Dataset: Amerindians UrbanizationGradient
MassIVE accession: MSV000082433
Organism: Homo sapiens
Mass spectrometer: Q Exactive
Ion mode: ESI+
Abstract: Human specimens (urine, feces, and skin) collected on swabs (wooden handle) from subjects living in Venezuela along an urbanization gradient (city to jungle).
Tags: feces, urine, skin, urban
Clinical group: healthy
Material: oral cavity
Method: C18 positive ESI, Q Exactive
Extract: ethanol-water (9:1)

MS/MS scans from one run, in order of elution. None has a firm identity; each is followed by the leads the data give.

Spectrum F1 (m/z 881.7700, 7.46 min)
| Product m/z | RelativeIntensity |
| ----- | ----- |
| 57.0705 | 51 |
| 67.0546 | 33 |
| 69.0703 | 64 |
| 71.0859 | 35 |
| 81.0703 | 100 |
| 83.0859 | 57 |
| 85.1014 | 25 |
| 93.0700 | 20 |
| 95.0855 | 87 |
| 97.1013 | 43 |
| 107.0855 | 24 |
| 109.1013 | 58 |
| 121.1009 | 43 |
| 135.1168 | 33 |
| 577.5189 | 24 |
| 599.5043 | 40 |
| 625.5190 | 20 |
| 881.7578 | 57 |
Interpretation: By mass alone: 135.1168 C10H15+, 109.1013 C8H13+, 107.0855 C8H11+, 97.1013 C7H13+, 95.0855 C7H11+, 93.0700 C7H9+, 85.1014 C6H13+, 83.0859 C6H11+, 81.0703 C6H9+, 71.0859 C5H11+, 69.0703 C5H9+, 67.0546 C5H7+, 57.0705 C4H9+.

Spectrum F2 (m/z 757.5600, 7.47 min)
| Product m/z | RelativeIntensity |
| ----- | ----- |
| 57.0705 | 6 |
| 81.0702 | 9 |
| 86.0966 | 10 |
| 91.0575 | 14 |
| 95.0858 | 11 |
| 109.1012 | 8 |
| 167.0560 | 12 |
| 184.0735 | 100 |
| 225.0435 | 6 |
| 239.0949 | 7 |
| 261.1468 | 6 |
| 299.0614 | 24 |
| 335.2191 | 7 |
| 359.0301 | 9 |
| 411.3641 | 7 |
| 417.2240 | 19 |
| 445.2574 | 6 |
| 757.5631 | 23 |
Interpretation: By mass alone: 109.1012 C8H13+, 95.0858 C7H11+, 86.0966 C5H12N+, 81.0702 C6H9+, 57.0705 C4H9+.

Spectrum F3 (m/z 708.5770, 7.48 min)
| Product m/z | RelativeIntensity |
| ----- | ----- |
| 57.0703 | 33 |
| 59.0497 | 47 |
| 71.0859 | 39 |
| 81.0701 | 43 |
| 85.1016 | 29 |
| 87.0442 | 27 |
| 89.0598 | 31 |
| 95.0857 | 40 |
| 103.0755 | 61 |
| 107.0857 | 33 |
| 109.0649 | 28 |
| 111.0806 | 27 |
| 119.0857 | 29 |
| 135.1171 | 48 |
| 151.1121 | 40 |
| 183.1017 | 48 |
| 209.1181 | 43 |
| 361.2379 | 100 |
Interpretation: Candidate ion formulas, none certain: C42H78NO7+ 0.86. Top candidate: [M+H]+ of C42H77NO7. Under C42H78NO7+: fragment formulas: 361.2379 C22H33O4+, 209.1181 C12H17O3+, 183.1017 C10H15O3+, 151.1121 C10H15O+, 135.1171 C10H15+, 119.0857 C9H11+, 111.0806 C7H11O+, 109.0649 C7H9O+, 107.0857 C8H11+, 103.0755 C5H11O2+, 95.0857 C7H11+, 87.0442 C4H7O2+, 85.1016 C6H13+, 81.0701 C6H9+, 71.0859 C5H11+, 59.0497 C3H7O+, 57.0703 C4H9+.

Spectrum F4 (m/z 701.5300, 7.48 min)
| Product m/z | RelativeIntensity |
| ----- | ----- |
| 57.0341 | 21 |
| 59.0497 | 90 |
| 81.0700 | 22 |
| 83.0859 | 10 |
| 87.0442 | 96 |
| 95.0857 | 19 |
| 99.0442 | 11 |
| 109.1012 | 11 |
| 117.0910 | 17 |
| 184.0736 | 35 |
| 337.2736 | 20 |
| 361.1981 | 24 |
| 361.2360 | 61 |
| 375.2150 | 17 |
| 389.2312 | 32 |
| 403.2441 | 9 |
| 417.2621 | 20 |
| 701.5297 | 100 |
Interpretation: By mass alone: 109.1012 C8H13+, 99.0442 C5H7O2+, 95.0857 C7H11+, 87.0442 C4H7O2+, 83.0859 C6H11+, 81.0700 C6H9+, 59.0497 C3H7O+, 57.0341 C3H5O+.

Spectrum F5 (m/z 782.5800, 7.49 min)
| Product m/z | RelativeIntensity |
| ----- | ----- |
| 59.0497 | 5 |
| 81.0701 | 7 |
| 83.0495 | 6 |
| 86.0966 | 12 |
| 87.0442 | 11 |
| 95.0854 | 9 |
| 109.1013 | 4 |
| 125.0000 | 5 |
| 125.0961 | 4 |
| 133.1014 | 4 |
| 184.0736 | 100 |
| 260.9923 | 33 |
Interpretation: By mass alone: 95.0854 C7H11+, 87.0442 C4H7O2+, 86.0966 C5H12N+, 83.0495 C5H7O+, 81.0701 C6H9+.

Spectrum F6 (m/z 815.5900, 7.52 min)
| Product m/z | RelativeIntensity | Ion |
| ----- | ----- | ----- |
| 57.0341 | 13 | C3H5O+ |
| 59.0497 | 17 | C3H7O+ |
| 71.0858 | 4 | C5H11+ |
| 81.0701 | 5 | C6H9+ |
| 86.0963 | 9 | C5H12N+ |
| 87.0443 | 6 | C4H7O2+ |
| 95.0855 | 15 | C7H11+ |
| 99.0809 | 4 | C6H11O+ |
| 109.1013 | 4 | C8H13+ |
| 117.0905 | 4 |  |
| 121.1011 | 4 |  |
| 124.9998 | 4 |  |
| 125.0969 | 4 |  |
| 135.1167 | 4 | C10H15+ |
| 184.0735 | 100 |  |
| 185.0770 | 6 |  |
| 503.3036 | 5 |  |
| 815.5971 | 3 | C42H85N2NaO9P+ precursor |
Interpretation: Best ion formula, uncertain: C42H85N2NaO9P+. This ion alone may not settle the call.

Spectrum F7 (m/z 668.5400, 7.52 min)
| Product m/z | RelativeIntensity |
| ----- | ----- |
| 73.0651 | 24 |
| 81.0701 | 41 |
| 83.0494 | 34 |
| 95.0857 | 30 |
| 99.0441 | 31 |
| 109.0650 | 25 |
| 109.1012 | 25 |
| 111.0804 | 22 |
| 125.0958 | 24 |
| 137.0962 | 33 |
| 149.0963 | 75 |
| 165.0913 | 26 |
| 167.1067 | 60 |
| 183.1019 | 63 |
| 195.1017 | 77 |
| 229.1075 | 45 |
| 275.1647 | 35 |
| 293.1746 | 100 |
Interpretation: By mass alone: 109.1012 C8H13+, 109.0650 C7H9O+, 95.0857 C7H11+, 83.0494 C5H7O+, 81.0701 C6H9+, 73.0651 C4H9O+.

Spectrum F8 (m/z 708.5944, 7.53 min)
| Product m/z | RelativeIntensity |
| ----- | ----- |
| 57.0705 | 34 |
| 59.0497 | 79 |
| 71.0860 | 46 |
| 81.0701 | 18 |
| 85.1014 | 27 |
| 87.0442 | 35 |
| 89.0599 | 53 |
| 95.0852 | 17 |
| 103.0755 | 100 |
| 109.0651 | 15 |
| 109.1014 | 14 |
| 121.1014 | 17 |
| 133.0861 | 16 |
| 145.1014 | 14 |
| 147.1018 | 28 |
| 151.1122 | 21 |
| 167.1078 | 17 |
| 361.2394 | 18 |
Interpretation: By mass alone: 167.1078 C10H15O2+, 151.1122 C10H15O+, 147.1018 C7H15O3+, 145.1014 C11H13+, 109.1014 C8H13+, 109.0651 C7H9O+, 103.0755 C5H11O2+, 95.0852 C7H11+, 89.0599 C4H9O2+, 87.0442 C4H7O2+, 85.1014 C6H13+, 81.0701 C6H9+, 71.0860 C5H11+, 59.0497 C3H7O+, 57.0705 C4H9+. Often a marker: 89.0599 (polyethylene glycol unit); isomers are possible.
